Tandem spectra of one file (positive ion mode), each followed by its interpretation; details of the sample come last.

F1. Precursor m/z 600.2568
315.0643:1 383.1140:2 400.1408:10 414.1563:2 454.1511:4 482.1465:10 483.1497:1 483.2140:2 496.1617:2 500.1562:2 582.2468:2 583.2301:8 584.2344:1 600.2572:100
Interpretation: Precursor loses NH3 to 583.2301, H2O to 582.2468. Ranked ion formulas (unconfirmed): C30H38N3O10+ 0.64. If right, neutral C30H37N3O10, [M+H]+. Under C30H38N3O10+: main product ions: 583.2301 C30H35N2O10+, 582.2468 C30H36N3O9+, 500.1562 C25H26NO10+, 496.1617 C26H26NO9+, 483.2140 C26H31N2O7+, 482.1465 C25H24NO9+, 454.1511 C24H24NO8+, 414.1563 C22H24NO7+, 400.1408 C21H22NO7+, 383.1140 C21H19O7+, 315.0643 C20H11O4+. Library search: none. Retention 42 s.

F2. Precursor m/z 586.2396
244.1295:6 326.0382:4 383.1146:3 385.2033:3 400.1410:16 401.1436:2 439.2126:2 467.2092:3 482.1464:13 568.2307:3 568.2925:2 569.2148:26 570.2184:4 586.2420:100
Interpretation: Precursor loses NH3 to 569.2148, H2O to 568.2307. Ranked ion formulas (unconfirmed): C29H36N3O10+ 0.39. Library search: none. Retention 85 s.

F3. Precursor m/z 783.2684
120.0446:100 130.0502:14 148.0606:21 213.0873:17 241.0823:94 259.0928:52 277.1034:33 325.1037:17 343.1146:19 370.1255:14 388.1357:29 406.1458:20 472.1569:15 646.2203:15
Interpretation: Low-mass fragments fit 130.0502 C5H8NO3+. Formula: undetermined. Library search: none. Retention 39 s.

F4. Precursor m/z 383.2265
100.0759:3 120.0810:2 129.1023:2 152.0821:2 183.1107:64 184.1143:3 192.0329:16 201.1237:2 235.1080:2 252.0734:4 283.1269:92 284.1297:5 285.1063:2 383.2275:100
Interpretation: Tentatively CC(=O)N(O)CCCCCNC(=O)CCC(=O)N(O)CCCCCN (C16H32N4O5, [M+Na]+). Class: Fatty Acyls. Another ion of the same compound would help confirm this. Retention 82 s.
Peaks: 183.1107 = C7H16N2NaO2+; 283.1269 = C11H20N2NaO5+ loss of C5H12N2; 383.2275 = C16H32N4NaO5+ (precursor)

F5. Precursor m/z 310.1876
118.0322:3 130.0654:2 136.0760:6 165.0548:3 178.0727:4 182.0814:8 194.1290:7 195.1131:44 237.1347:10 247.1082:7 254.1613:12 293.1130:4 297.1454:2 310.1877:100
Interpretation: C14H24N5O3+; most likely C14H23N5O3 as [M+H]+. No structure assigned. Class: Carboxylic acids and derivatives. Retention 72 s.
Peaks: 130.0654 = C9H8N+ loss of C5H16N4O3; 136.0760 = C8H10NO+ loss of C6H14N4O2; 165.0548 = C9H9O3+ loss of C5H15N5; 178.0727 = C7H8N5O+ loss of C7H16O2; 182.0814 = C9H12NO3+ loss of C5H12N4; 194.1290 = C10H16N3O+ loss of C4H8N2O2; 195.1131 = C10H15N2O2+ loss of C4H9N3O; 237.1347 = C11H17N4O2+ loss of C3H7NO; 254.1613 = C11H20N5O2+ loss of C3H4O; 310.1877 = C14H24N5O3+ (precursor)

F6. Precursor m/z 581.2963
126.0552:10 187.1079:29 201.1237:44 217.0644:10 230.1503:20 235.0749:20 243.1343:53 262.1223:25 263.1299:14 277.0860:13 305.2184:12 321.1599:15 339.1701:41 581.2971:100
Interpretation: Low-mass fragments fit 126.0552 C6H8NO2+. Formula: undetermined. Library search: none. Retention 90 s.

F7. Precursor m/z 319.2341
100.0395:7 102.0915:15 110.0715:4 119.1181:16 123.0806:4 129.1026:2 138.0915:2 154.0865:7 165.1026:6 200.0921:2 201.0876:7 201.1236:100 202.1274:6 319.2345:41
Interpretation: C14H31N4O4+; most likely C14H30N4O4 as [M+H]+. No structure assigned. Retention 51 s.
Possible structures for C14H30N4O4 [M+H]+ (probability): NCCCCCN(O)C(=O)CCC(=O)NCCCCCNO (in silico), p=15%; NCCCCCN(O)C(=O)CCC(=O)N(O)CCCCCN (in silico), p=6%; not listed, p=79%
Peaks: 100.0395 = C4H6NO2+; 102.0915 = C5H12NO+; 119.1181 = C5H15N2O+; 154.0865 = C8H12NO2+ loss of C6H19N3O2; 165.1026 = C9H13N2O+ loss of C5H18N2O3; 319.2345 = C14H31N4O4+ (precursor)

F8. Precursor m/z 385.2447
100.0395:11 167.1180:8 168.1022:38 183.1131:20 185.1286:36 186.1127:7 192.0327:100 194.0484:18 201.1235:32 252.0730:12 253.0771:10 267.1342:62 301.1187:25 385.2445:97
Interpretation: Best ion formula, uncertain: C18H33N4O5+. Retention 52 s.
Peaks: 100.0395 = C4H6NO2+; 167.1180 = C9H15N2O+; 168.1022 = C9H14NO2+; 183.1131 = C9H15N2O2+; 185.1286 = C9H17N2O2+; 186.1127 = C9H16NO3+ loss of C9H17N3O2; 267.1342 = C13H19N2O4+ loss of C5H14N2O; 385.2445 = C18H33N4O5+ (precursor)

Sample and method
Organism: Streptomyces sp.
MS platform: Q Exactive
Material: culture extract
Method: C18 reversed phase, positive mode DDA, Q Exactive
Extract: methanol
Time: 14 days
Medium: ISP-2 agar
Study: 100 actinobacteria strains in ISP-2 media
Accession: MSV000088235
